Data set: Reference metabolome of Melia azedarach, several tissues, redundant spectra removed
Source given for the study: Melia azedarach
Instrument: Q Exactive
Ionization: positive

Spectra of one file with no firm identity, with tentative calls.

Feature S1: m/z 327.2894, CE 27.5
174.993(14)
123.117(18) (C9H15+)
121.102(11) (C9H13+)
109.102(29) (C8H13+)
107.086(15) (C8H11+)
98.985(100)
95.086(41) (C7H11+)
93.070(14) (C7H9+)
85.065(10) (C5H9O+)
83.086(10) (C6H11+)
81.071(47) (C6H9+)
69.071(26) (C5H9+)
67.055(14) (C5H7+)
55.055(11) (C4H7+)
Call: Likely formula C20H38O3 ([M+H]+, ion C20H39O3+).

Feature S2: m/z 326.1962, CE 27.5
326.196(83) (C17H28NO5+ precursor)
282.170(100) (C15H24NO4+ (loss of C2H4O))
152.143(9) (C10H18N+ (loss of C7H10O5))
151.136(9)
150.128(21) (C10H16N+ (loss of C7H12O5))
136.113(3)
135.117(5) (C10H15+ (loss of C7H13NO5))
122.097(10) (C8H12N+)
108.081(19) (C7H10N+)
98.985(12)
93.071(5) (C7H9+)
85.029(8) (C4H5O2+)
84.045(5) (C4H6NO+)
79.055(3)
Call: Best ion formula, uncertain: C17H28NO5+. This spectrum alone may not be enough to confirm it.

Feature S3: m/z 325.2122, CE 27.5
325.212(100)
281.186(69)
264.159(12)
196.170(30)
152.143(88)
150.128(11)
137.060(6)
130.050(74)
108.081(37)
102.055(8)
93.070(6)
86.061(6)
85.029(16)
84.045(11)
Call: Precursor loses C5H7NO3 to 196.170. Fragments with one fitting formula: 152.143 C10H18N+, 150.128 C10H16N+, 130.050 C5H8NO3+, 108.081 C7H10N+, 102.055 C4H8NO2+, 93.070 C7H9+, 86.061 C4H8NO+, 85.029 C4H5O2+, 84.045 C4H6NO+. No confident formula. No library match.

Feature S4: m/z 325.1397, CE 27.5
325.140(32) (C15H21N2O6+ precursor)
307.129(35) (C15H19N2O5+ (loss of H2O))
191.082(100) (C10H11N2O2+ (*n1c(=O)c(=O)[nH]c2cc(C)c(C)cc21))
175.087(6) (C10H11N2O+ (loss of C5H10O5))
173.071(12) (C10H9N2O+ (loss of C5H12O5))
147.092(7) (C9H11N2+ (loss of C6H10O6))
145.076(7) (C9H9N2+ (loss of C6H12O6))
118.066(5) (C8H8N+)
99.045(6) (C5H7O2+)
81.034(17) (C5H5O+)
71.050(6) (C4H7O+)
69.034(15) (C4H5O+)
Call: Likely Quinoxalinedione + 2Methyl +, Cc1cc2[nH]c(=O)c(=O)n(CC(O)C(O)C(O)CO)c2cc1C (C15H20N2O6, [M+H]+).
Chance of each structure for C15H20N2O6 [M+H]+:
- Quinoxalinedione + 2Methyl +, Cc1cc2[nH]c(=O)c(=O)n(CC(O)C(O)C(O)CO)c2cc1C (84%)
- other (16%)

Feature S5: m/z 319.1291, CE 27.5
319.128(77) (C16H19N2O5+ precursor)
302.101(19)
301.118(70)
283.108(96) (C16H15N2O3+ (loss of 2 H2O))
271.108(29) (C15H15N2O3+ (loss of CH4O2))
256.097(48) (C15H14NO3+ (loss of CH5NO2))
255.113(17) (C15H15N2O2+ (loss of CH2O2 + H2O))
241.097(100) (C14H13N2O2+ (loss of C2H6O3))
240.089(21)
229.097(17) (C13H13N2O2+ (loss of C3H6O3))
226.074(36) (C13H10N2O2+•)
213.102(16) (C13H13N2O+ (loss of C3H6O4))
166.050(30) (C8H8NO3+ (loss of C8H11NO2))
133.101(39) (C10H13+ (loss of C6H6N2O5))
Call: Likely formula C16H18N2O5 ([M+H]+, ion C16H19N2O5+).

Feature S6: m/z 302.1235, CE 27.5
248.091(8) (C13H14NO4+ (loss of 3 H2O))
206.081(12) (C11H12NO3+ (loss of C2H8O4))
182.081(58) (C9H12NO3+ (loss of C4H8O4))
154.087(5) (C8H12NO2+ (loss of C5H8O5))
140.071(100) (C7H10NO2+ (loss of C6H10O5))
127.039(6) (C6H7O3+ (loss of C7H13NO4))
112.076(31) (C6H10NO+ (loss of C7H10O6))
109.028(6) (C6H5O2+ (loss of C7H15NO5))
97.029(30) (C5H5O2+)
95.050(40) (C6H7O+)
85.029(32) (C4H5O2+)
69.071(10) (C5H9+)
69.034(12) (C4H5O+)
67.055(26) (C5H7+)
Call: Likely formula C13H19NO7 ([M+H]+, ion C13H20NO7+).
Chance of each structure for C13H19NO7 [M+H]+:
- CCC1=C(C)C(=O)N(C2OC(CO)C(O)C(O)C2O)C1=O (39%)
- other (61%)

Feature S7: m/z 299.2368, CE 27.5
299.237(100) (C21H31O+ precursor)
281.226(40)
189.164(17) (C14H21+ (loss of C7H10O))
159.117(15) (C12H15+ (loss of C9H16O))
133.101(18) (C10H13+ (loss of C11H18O))
131.086(16) (C10H11+ (loss of C11H20O))
121.101(23) (C9H13+ (loss of C12H18O))
119.086(24) (C9H11+ (loss of C12H20O))
109.102(18) (C8H13+ (loss of C13H18O))
107.086(21) (C8H11+ (loss of C13H20O))
105.070(28) (C8H9+ (loss of C13H22O))
95.086(39) (C7H11+)
93.070(25) (C7H9+)
81.071(29) (C6H9+)
Call: Composition C21H31O+; not identified further. Class: Steroids and steroid derivatives.
Chance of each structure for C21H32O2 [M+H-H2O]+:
- 5beta-pregnan-3,20-dione, CC(=O)C1CCC2C3CCC4CC(=O)CCC4(C)C3CCC12C (21%)
- CC(=O)C1CCC2C3CC=C4CCCCC4(C)C3C(O)CC12C (7%)
- CC(=O)C1CCC2C3CCC4CC=CCC4(C)C3CC(O)C12C (in silico) (3%)
- other (69%)

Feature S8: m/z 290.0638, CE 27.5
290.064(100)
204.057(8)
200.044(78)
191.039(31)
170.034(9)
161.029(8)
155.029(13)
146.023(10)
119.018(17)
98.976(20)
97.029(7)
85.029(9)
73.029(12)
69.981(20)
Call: Fragments with one fitting formula: 97.029 C5H5O2+, 85.029 C4H5O2+, 73.029 C3H5O2+. No confident formula. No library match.

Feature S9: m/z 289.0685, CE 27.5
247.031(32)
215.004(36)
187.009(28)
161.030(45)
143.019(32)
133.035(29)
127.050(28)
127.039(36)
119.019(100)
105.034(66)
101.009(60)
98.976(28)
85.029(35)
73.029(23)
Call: Fragments with one fitting formula: 127.050 C5H7N2O2+, 127.039 C6H7O3+, 85.029 C4H5O2+. No confident formula. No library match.

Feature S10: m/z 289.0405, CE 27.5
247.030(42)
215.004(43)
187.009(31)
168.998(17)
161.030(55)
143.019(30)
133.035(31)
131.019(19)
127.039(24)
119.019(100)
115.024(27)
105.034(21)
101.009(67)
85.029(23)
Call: Precursor loses C2H2O to 247.030. Fragments with one fitting formula: 85.029 C4H5O2+. No confident formula. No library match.

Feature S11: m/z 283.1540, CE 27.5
283.154(41) (C15H23O5+ precursor)
227.128(100) (C12H19O4+ (loss of C3H4O))
181.122(12) (C11H17O2+ (loss of C4H6O3))
163.112(58) (C11H15O+ (loss of C4H8O4))
145.101(24) (C11H13+ (loss of C4H10O5))
135.117(41) (C10H15+ (loss of C5H8O5))
121.101(11) (C9H13+ (loss of C6H10O5))
107.086(25) (C8H11+ (loss of C7H12O5))
95.086(34) (C7H11+ (loss of C8H12O5))
93.070(38) (C7H9+ (loss of C8H14O5))
81.071(19) (C6H9+)
79.055(22) (C6H7+)
67.055(18) (C5H7+)
57.034(11) (C3H5O+)
Call: Likely formula C15H22O5 ([M+H]+, ion C15H23O5+).

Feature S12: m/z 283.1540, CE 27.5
283.152(39) (C15H23O5+ precursor)
227.128(100) (C12H19O4+ (loss of C3H4O))
181.122(16) (C11H17O2+ (loss of C4H6O3))
163.112(62) (C11H15O+ (loss of C4H8O4))
145.101(27) (C11H13+ (loss of C4H10O5))
135.117(45) (C10H15+ (loss of C5H8O5))
121.102(17) (C9H13+ (loss of C6H10O5))
107.086(26) (C8H11+ (loss of C7H12O5))
95.086(40) (C7H11+ (loss of C8H12O5))
93.071(32) (C7H9+ (loss of C8H14O5))
81.071(22) (C6H9+)
79.055(24) (C6H7+)
67.055(17) (C5H7+)
55.055(16) (C4H7+)
Call: Likely formula C15H22O5 ([M+H]+, ion C15H23O5+).

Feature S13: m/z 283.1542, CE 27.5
283.154(48) (C15H23O5+ precursor)
227.128(100) (C12H19O4+ (loss of C3H4O))
181.123(14) (C11H17O2+ (loss of C4H6O3))
163.112(60) (C11H15O+ (loss of C4H8O4))
145.101(36) (C11H13+ (loss of C4H10O5))
135.117(46) (C10H15+ (loss of C5H8O5))
121.102(14) (C9H13+ (loss of C6H10O5))
119.086(13) (C9H11+ (loss of C6H12O5))
107.086(29) (C8H11+ (loss of C7H12O5))
95.086(43) (C7H11+ (loss of C8H12O5))
93.071(39) (C7H9+ (loss of C8H14O5))
81.071(25) (C6H9+)
79.055(27) (C6H7+)
67.055(20) (C5H7+)
Call: Likely formula C15H22O5 ([M+H]+, ion C15H23O5+).

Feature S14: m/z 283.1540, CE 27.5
283.154(42) (C15H23O5+ precursor)
227.128(100) (C12H19O4+ (loss of C3H4O))
163.112(56) (C11H15O+ (loss of C4H8O4))
145.101(33) (C11H13+ (loss of C4H10O5))
135.117(48) (C10H15+ (loss of C5H8O5))
121.102(19) (C9H13+ (loss of C6H10O5))
107.086(35) (C8H11+ (loss of C7H12O5))
95.086(51) (C7H11+ (loss of C8H12O5))
93.070(48) (C7H9+ (loss of C8H14O5))
81.071(32) (C6H9+)
79.055(31) (C6H7+)
67.055(21) (C5H7+)
57.034(17) (C3H5O+)
55.055(15) (C4H7+)
Call: Likely formula C15H22O5 ([M+H]+, ion C15H23O5+).

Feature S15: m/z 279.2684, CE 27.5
279.268(36) (C19H35O+ precursor)
261.258(27) (C19H33+ (loss of H2O))
149.133(16) (C11H17+ (loss of C8H18O))
149.024(100)
111.117(16) (C8H15+ (loss of C11H20O))
109.102(28) (C8H13+ (loss of C11H22O))
107.086(18) (C8H11+ (loss of C11H24O))
97.102(24) (C7H13+ (loss of C12H22O))
95.086(48) (C7H11+ (loss of C12H24O))
83.086(24) (C6H11+ (loss of C13H24O))
81.071(53) (C6H9+ (loss of C13H26O))
69.071(61) (C5H9+)
57.071(32) (C4H9+)
55.055(24) (C4H7+)
Call: Composition C19H35O+; not identified further.

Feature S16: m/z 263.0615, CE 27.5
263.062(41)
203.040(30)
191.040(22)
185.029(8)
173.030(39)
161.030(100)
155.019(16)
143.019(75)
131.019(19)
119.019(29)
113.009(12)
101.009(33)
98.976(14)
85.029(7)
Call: Precursor loses C2H4O2 to 203.040, C5H8O4 to 131.019, C6H10O5 to 101.009. No confident formula. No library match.

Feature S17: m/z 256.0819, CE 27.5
189.040(6) (C7H9O6+ (loss of C4H5N))
133.050(5) (C5H9O4+ (loss of C6H5NO2))
124.040(100) (C6H6NO2+ (loss of C5H8O4))
115.039(4) (C5H7O3+ (loss of C6H7NO3))
100.076(4)
98.976(3)
97.029(4)
85.029(9) (C4H5O2+ (loss of C7H9NO4))
73.029(4) (C3H5O2+ (loss of C8H9NO4))
69.034(4) (C4H5O+ (loss of C7H9NO5))
61.029(4)
57.034(6) (C3H5O+ (loss of C8H9NO5))
55.019(4)
Call: [M+H]+ of C11H13NO6; best candidate, uncertain: ribosylnicotinic acid, O=C([O-])c1ccc[n+](C2OC(CO)C(O)C2O)c1.
Chance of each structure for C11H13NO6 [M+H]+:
- ribosylnicotinic acid, O=C([O-])c1ccc[n+](C2OC(CO)C(O)C2O)c1 (61%)
- O=C([O-])c1ccc[n+](C2OCC(O)C(O)C2O)c1 (6%)
- other (33%)

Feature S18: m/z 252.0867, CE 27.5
252.089(3) (C12H14NO5+ precursor)
234.135(10)
234.076(7) (C12H12NO4+ (loss of H2O))
206.081(11) (C11H12NO3+ (loss of CH2O2))
136.062(62)
134.045(74) (C4H8NO4+ (*NC(CC(=O)O)C(=O)O))
120.081(12) (C8H10N+ (loss of C4H4O5))
116.035(15) (C4H6NO3+ (loss of C8H8O2))
107.050(8) (C7H7O+ (loss of C5H7NO4))
104.034(4)
91.055(100) (C7H7+ benzyl/tropylium)
88.040(48) (C3H6NO2+ (loss of C9H8O3))
74.024(24) (C2H4NO2+ (loss of C10H10O3))
Call: Likely Phenylacetylaspartic acid, O=C(O)CC(NC(=O)Cc1ccccc1)C(=O)O (C12H13NO5, [M+H]+).
Chance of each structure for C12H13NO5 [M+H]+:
- Phenylacetylaspartic acid, O=C(O)CC(NC(=O)Cc1ccccc1)C(=O)O (76%)
- other (24%)

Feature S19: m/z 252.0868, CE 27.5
234.135(10)
206.081(72) (C11H12NO3+ (loss of CH2O2))
188.071(20) (C11H10NO2+ (loss of CH2O2 + H2O))
146.060(20) (C9H8NO+ (loss of C3H6O4))
136.062(61)
120.081(100) (C8H10N+ phenylalanine immonium)
118.065(8) (C8H8N+ (loss of C4H6O5))
103.055(6) (C8H7+ (loss of C4H7NO5))
87.008(3)
Call: Likely n-carboxyacetyl-d-phenylalanine, O=C(O)CC(=O)NC(Cc1ccccc1)C(=O)O (C12H13NO5, [M+H]+).
Chance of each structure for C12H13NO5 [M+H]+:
- n-carboxyacetyl-d-phenylalanine, O=C(O)CC(=O)NC(Cc1ccccc1)C(=O)O (73%)
- other (27%)

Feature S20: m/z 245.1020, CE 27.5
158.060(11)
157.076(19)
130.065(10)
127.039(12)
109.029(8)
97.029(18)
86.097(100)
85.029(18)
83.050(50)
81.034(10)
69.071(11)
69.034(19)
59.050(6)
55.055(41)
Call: Precursor loses C6H10O5 to 83.050, C6H8O6 to 69.071. Fragments with one fitting formula: 157.076 C10H9N2+, 130.065 C9H8N+, 127.039 C6H7O3+, 109.029 C6H5O2+, 97.029 C5H5O2+, 86.097 C5H12N+, 85.029 C4H5O2+, 83.050 C5H7O+, 81.034 C5H5O+. No confident formula. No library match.

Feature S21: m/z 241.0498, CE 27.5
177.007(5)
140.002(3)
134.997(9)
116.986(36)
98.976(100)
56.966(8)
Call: Reads as calcium adduct ion (CaC8H13N2O4+).

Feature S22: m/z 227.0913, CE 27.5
227.091(27) (C11H15O5+ precursor)
209.082(25) (C11H13O4+ (loss of H2O))
191.107(20)
181.050(100) (C9H9O4+ (loss of C2H6O))
173.096(10)
167.070(33) (C9H11O3+ (loss of C2H4O2))
155.070(76) (C8H11O3+ (loss of C3H4O2))
140.047(48) (C7H8O3+•)
123.044(11) (C7H7O2+ (loss of C4H8O3))
121.102(9) (C9H13+ (loss of C2H2O5))
100.113(18)
95.050(10) (C6H7O+ (loss of C5H8O4))
91.055(9) (C7H7+ (loss of C4H8O5))
73.029(39) (C3H5O2+ (loss of C8H10O3))
Call: [M+H]+ of C11H14O5; best candidate, uncertain: COc1cc(C(=O)CCO)cc(OC)c1O. Class: Organooxygen compounds.
Chance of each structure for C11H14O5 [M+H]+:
- COc1cc(C(=O)CCO)cc(OC)c1O (65%)
- other (35%)

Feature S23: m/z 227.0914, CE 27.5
227.091(29) (C11H15O5+ precursor)
209.081(23) (C11H13O4+ (loss of H2O))
181.083(4)
181.050(100) (C9H9O4+ (loss of C2H6O))
167.071(11) (C9H11O3+ (loss of C2H4O2))
155.070(73) (C8H11O3+ (loss of C3H4O2))
153.054(5) (C8H9O3+ (loss of C3H6O2))
140.047(48) (C7H8O3+•)
123.044(10) (C7H7O2+ (loss of C4H8O3))
95.050(7) (C6H7O+ (loss of C5H8O4))
85.029(5) (C4H5O2+ (loss of C7H10O3))
73.029(43) (C3H5O2+ (loss of C8H10O3))
65.039(5) (C5H5+ (loss of C6H10O5))
55.019(8) (C3H3O+ (loss of C8H12O4))
Call: [M+H]+ of C11H14O5; best candidate, uncertain: COc1cc(C(=O)CCO)cc(OC)c1O.
Chance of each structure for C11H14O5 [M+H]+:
- COc1cc(C(=O)CCO)cc(OC)c1O (67%)
- other (33%)

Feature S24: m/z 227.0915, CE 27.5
227.091(24) (C11H15O5+ precursor)
209.081(24) (C11H13O4+ (loss of H2O))
191.107(9)
181.050(100) (C9H9O4+ (loss of C2H6O))
167.070(9) (C9H11O3+ (loss of C2H4O2))
155.070(70) (C8H11O3+ (loss of C3H4O2))
140.047(48) (C7H8O3+•)
123.044(10) (C7H7O2+ (loss of C4H8O3))
95.050(9) (C6H7O+ (loss of C5H8O4))
93.070(7) (C7H9+ (loss of C4H6O5))
91.055(7) (C7H7+ (loss of C4H8O5))
73.029(40) (C3H5O2+ (loss of C8H10O3))
65.039(7) (C5H5+ (loss of C6H10O5))
55.019(7) (C3H3O+ (loss of C8H12O4))
Call: [M+H]+ of C11H14O5; best candidate, uncertain: COc1cc(C(=O)CCO)cc(OC)c1O.
Chance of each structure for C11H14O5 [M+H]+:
- COc1cc(C(=O)CCO)cc(OC)c1O (66%)
- other (34%)

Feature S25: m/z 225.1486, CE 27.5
225.149(21) (C13H21O3+ precursor)
183.138(34) (C11H19O2+ (loss of C2H2O))
167.107(29) (C10H15O2+ (loss of C3H6O))
165.128(11) (C11H17O+ (loss of C2H4O2))
149.096(9) (C10H13O+ (loss of C3H8O2))
125.096(8) (C8H13O+ (loss of C5H8O2))
123.117(12) (C9H15+ (loss of C4H6O3))
123.081(20) (C8H11O+ (loss of C5H10O2))
121.102(9) (C9H13+ (loss of C4H8O3))
109.065(20) (C7H9O+ (loss of C6H12O2))
107.086(29) (C8H11+ (loss of C5H10O3))
99.045(100) (C5H7O2+ (loss of C8H14O))
83.086(7) (C6H11+ (loss of C7H10O3))
71.050(34) (C4H7O+ (loss of C9H14O2))
Call: Likely formula C13H20O3 ([M+H]+, ion C13H21O3+).

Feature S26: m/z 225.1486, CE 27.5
225.148(20) (C13H21O3+ precursor)
183.138(32) (C11H19O2+ (loss of C2H2O))
167.107(30) (C10H15O2+ (loss of C3H6O))
165.128(10) (C11H17O+ (loss of C2H4O2))
149.096(11) (C10H13O+ (loss of C3H8O2))
125.096(8) (C8H13O+ (loss of C5H8O2))
123.117(12) (C9H15+ (loss of C4H6O3))
123.081(15) (C8H11O+ (loss of C5H10O2))
121.101(11) (C9H13+ (loss of C4H8O3))
109.065(20) (C7H9O+ (loss of C6H12O2))
107.086(32) (C8H11+ (loss of C5H10O3))
99.045(100) (C5H7O2+ (loss of C8H14O))
95.086(7) (C7H11+ (loss of C6H10O3))
71.050(35) (C4H7O+ (loss of C9H14O2))
Call: Likely formula C13H20O3 ([M+H]+, ion C13H21O3+).

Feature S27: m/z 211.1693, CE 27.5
193.159(20) (C13H21O+ (loss of H2O))
175.148(23) (C13H19+ (loss of 2 H2O))
137.096(17) (C9H13O+ (loss of C4H10O))
135.117(60) (C10H15+ (loss of C3H8O2))
133.101(19) (C10H13+ (loss of C3H10O2))
123.081(20) (C8H11O+ (loss of C5H12O))
119.086(27)
109.102(100) (C8H13+ (loss of C5H10O2))
107.086(25) (C8H11+ (loss of C5H12O2))
95.086(38) (C7H11+ (loss of C6H12O2))
93.071(20) (C7H9+ (loss of C6H14O2))
81.071(30) (C6H9+ (loss of C7H14O2))
67.055(25) (C5H7+ (loss of C8H16O2))
57.034(22) (C3H5O+ (loss of C10H18O))
Call: Likely formula C13H22O2 ([M+H]+, ion C13H23O2+).

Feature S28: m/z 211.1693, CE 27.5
211.169(100) (C13H23O2+ precursor)
193.159(32) (C13H21O+ (loss of H2O))
193.122(27)
155.107(26) (C9H15O2+ (loss of C4H8))
109.102(49) (C8H13+ (loss of C5H10O2))
95.086(44) (C7H11+ (loss of C6H12O2))
93.070(25) (C7H9+ (loss of C6H14O2))
83.086(34) (C6H11+ (loss of C7H12O2))
81.071(42) (C6H9+ (loss of C7H14O2))
81.034(42) (C5H5O+ (loss of C8H18O))
69.071(62) (C5H9+ (loss of C8H14O2))
67.055(29) (C5H7+ (loss of C8H16O2))
57.034(30) (C3H5O+ (loss of C10H18O))
55.055(34) (C4H7+ (loss of C9H16O2))
Call: Probably FA 13:1;O, C13H24O3, as [M+H-H2O]+.

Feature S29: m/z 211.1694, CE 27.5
211.169(100) (C13H23O2+ precursor)
193.159(64) (C13H21O+ (loss of H2O))
167.107(58) (C10H15O2+ (loss of C3H8))
125.096(28) (C8H13O+ (loss of C5H10O))
123.081(36) (C8H11O+ (loss of C5H12O))
119.086(35)
109.102(74) (C8H13+ (loss of C5H10O2))
107.086(29) (C8H11+ (loss of C5H12O2))
95.086(56) (C7H11+ (loss of C6H12O2))
93.070(36) (C7H9+ (loss of C6H14O2))
81.071(40) (C6H9+ (loss of C7H14O2))
69.071(55) (C5H9+ (loss of C8H14O2))
67.055(35) (C5H7+ (loss of C8H16O2))
57.034(72) (C3H5O+ (loss of C10H18O))
Call: Probably FA 13:1;O, C13H24O3, as [M+H-H2O]+.
